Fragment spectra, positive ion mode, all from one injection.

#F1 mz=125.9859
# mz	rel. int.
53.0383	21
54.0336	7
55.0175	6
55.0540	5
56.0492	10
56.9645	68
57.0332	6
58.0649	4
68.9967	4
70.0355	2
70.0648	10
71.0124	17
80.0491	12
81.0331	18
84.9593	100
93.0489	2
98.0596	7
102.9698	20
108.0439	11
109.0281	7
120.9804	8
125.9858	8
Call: Likely calcium adduct ion: CaC3H4NO2+. The spectrum may be mixed. Retention 11.6 min. CE 35.

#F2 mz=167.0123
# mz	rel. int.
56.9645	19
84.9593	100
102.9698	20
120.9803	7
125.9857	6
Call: Likely inorganic or metal-containing ion. Retention 11.6 min. CE 35.

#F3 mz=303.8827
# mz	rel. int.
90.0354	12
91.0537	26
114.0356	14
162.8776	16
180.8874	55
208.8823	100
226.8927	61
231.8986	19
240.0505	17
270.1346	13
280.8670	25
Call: Likely inorganic or metal-containing ion. The spectrum may be mixed. Retention 11.6 min. CE 35.

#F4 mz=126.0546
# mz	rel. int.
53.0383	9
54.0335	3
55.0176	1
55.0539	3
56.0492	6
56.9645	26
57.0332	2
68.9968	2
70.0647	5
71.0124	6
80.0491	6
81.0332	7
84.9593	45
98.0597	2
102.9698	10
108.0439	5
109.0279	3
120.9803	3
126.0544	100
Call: Ion C6H8NO2+, likely [M+H]+ of C6H7NO2; structure open. Retention 11.6 min. CE 35.

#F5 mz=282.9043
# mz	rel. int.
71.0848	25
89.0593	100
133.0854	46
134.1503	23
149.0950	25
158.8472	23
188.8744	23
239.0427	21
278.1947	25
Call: No formula scored well. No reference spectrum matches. The spectrum may be mixed. Retention 11.6 min. CE 35.

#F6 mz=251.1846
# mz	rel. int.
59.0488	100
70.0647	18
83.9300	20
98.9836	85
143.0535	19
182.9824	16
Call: No formula scored well. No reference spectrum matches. The spectrum may be mixed. Retention 11.6 min. CE 35.

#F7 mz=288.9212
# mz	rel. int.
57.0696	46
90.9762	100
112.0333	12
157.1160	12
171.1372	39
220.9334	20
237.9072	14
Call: No formula scored well. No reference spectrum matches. Retention 11.6 min. CE 35.

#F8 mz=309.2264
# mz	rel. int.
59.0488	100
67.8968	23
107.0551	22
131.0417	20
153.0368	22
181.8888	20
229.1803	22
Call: Composition C15H33O6+; not identified further. A better scan would help confirm this. Retention 11.6 min. CE 35.

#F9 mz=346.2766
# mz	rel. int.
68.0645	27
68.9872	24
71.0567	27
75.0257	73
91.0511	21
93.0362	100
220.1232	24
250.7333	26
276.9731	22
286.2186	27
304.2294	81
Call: Ion formula probably C19H40NO2S+. A better scan would help confirm this. Retention 11.6 min. CE 35.
Peaks: 304.2294: C16H34NO2S+ | 286.2186: C16H32NOS+ | 93.0362: C3H9OS+ | 75.0257: C3H7S+

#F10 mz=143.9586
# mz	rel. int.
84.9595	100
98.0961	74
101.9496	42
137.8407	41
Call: Likely inorganic or metal-containing ion. The spectrum may be mixed. Retention 11.6 min. CE 35.

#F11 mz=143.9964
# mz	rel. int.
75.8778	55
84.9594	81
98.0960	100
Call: Likely inorganic or metal-containing ion. A better scan would help confirm this. The spectrum may be mixed. Retention 11.7 min. CE 35.

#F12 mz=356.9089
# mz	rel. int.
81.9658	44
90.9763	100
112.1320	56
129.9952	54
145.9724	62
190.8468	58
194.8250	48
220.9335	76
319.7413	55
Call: Likely inorganic or metal-containing ion. Retention 11.7 min. CE 35.

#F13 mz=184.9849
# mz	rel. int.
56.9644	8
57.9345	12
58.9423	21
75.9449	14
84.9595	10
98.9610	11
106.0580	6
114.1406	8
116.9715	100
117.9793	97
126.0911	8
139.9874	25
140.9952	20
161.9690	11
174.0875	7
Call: Likely inorganic or metal-containing ion. Retention 11.7 min. CE 35.

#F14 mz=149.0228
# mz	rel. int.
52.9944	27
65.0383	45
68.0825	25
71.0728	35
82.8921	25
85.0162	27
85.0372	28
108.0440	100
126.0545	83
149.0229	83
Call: Ion formula probably C8H5O3+. Much of the strong signal is not assigned to this ion. The spectrum may be mixed. Retention 11.7 min. CE 35.

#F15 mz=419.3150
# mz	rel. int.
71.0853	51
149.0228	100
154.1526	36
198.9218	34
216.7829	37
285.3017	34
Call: Composition C26H43O4+; not identified further. A better scan would help confirm this. The spectrum may be mixed. Retention 11.7 min. CE 35.
Structure candidates for C26H42O4 [M+H]+, most likely first: Diisononyl phthalate, CC(C)CCCCCCOC(=O)c1ccccc1C(=O)OCCCCCCC(C)C, p=0.27 | Maxacalcitol, C=C1C(=CC=C2CCCC3(C)C2CCC3C(C)OCCC(C)(C)O)CC(O)CC1O, p=0.04 | Octyl decyl phthalate, CCCCCCCCCCOC(=O)c1ccccc1C(=O)OCCCCCCCC, p=0.04 | not listed, p=0.65
Peaks: 149.0228: C8H5O3+ | 71.0853: C5H11+

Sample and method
Source: Homo sapiens
Mass spectrometer: Obitrap ID-X Tribrid
Run details: method: HILIC, positive ESI, metabolomics; clinical group: deceased body donor; time: 790 days post-mortem; material: tibial bone; decomposition stage: Skeletonised
Project: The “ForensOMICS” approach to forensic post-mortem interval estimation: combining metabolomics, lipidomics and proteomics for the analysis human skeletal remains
